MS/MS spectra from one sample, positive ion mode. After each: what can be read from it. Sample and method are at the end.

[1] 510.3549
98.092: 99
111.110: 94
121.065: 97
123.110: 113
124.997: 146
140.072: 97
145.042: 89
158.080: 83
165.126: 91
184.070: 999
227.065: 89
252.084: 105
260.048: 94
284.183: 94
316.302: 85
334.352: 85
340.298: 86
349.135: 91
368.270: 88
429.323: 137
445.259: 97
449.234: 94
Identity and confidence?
Best ion formula, uncertain: C25H53NO7P+. tR 7.0 min.

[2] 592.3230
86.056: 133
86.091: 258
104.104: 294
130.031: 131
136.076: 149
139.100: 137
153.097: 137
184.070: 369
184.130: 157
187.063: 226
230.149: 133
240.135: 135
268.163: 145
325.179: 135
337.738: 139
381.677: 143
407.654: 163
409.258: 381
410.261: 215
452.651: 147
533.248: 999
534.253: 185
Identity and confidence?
Best ion formula, uncertain: C28H51NO10P+. tR 4.3 min.

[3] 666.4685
85.099: 81
113.126: 73
117.063: 73
124.991: 73
142.022: 69
149.092: 81
184.071: 999
239.126: 79 C13H19O4+
263.129: 67 C15H19O4+
268.193: 76
283.280: 74
312.258: 81
341.728: 78
383.154: 89
409.225: 71
500.795: 98
521.280: 68
523.396: 105 C31H55O6+ loss of C3H14NO3P
525.391: 85 C27H58O7P+ loss of C7H11NO2
587.218: 78
592.243: 75
613.340: 68
Annotation?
Best ion formula, uncertain: C34H69NO9P+. tR 8.1 min.

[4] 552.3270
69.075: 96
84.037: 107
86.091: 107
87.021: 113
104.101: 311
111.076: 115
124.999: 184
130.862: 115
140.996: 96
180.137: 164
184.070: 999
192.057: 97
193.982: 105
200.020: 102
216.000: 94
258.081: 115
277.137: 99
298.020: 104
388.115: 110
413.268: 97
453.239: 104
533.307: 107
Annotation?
Unassigned. tR 5.1 min.

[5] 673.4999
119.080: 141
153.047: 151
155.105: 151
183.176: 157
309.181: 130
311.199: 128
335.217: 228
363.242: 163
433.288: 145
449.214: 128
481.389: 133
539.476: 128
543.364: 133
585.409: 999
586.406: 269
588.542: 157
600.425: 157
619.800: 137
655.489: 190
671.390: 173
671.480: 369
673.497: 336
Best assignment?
Ranked ion formulas (unconfirmed): C36H69N2O9+ (73% of fragment height). Precursor loses H2O to 655.489. Low-mass fragments fit 119.080 C4H11N2O2+. tR 11.0 min.

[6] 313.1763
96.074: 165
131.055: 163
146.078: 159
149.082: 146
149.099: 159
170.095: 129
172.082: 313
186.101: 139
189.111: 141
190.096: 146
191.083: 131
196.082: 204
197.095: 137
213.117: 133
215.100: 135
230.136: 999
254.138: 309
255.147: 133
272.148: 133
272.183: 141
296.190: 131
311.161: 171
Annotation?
Ranked ion formulas (unconfirmed): C15H25N2O5+ (55% of fragment height). tR 13.2 min.

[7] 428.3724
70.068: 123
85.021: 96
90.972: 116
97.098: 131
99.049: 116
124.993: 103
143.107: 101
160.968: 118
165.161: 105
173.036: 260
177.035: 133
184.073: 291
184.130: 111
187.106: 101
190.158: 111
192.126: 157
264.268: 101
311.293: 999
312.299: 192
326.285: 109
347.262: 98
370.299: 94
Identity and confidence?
Best ion formula, uncertain: C25H50NO4+. tR 8.0 min.

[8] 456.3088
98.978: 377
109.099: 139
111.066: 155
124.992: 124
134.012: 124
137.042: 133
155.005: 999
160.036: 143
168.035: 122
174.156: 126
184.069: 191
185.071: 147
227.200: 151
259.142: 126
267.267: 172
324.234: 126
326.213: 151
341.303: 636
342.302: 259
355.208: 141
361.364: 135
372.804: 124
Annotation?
Best ion formula, uncertain: C21H47NO7P+. tR 8.0 min.

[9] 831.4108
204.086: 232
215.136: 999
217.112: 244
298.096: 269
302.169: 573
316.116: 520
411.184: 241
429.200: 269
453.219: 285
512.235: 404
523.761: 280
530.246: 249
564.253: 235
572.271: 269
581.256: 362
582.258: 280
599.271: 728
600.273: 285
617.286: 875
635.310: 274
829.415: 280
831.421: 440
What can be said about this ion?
Unknown. tR 3.4 min.

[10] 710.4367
86.090: 357
87.932: 131
110.894: 131
123.116: 131 C9H15+
133.089: 161
146.978: 999
147.983: 139
184.069: 989
193.119: 135 C10H18NaO2+
288.158: 262
365.301: 167
366.302: 137
505.384: 703
506.395: 417
527.368: 683
651.365: 854 C33H57NaO9P+ loss of C3H9N
652.374: 143
652.461: 230
653.358: 151
706.500: 238
707.506: 262
710.439: 665 precursor
Annotation?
Best ion formula, uncertain: C36H66NNaO9P+. Another ion of the same compound would help confirm this. tR 8.9 min.

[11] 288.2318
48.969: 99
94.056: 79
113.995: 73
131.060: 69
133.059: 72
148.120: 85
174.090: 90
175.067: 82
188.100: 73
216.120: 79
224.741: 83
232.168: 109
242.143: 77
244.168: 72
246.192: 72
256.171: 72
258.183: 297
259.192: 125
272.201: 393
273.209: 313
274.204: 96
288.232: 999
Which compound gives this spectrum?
Best ion formula, uncertain: C19H30NO+. tR 8.8 min.

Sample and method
Organism listed for the study: Homo sapiens
Mass spectrometer: maXis
Preparation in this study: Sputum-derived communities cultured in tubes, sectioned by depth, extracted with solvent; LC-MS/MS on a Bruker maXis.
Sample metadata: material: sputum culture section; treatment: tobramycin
Title: 3D WinCF Tubes
Repository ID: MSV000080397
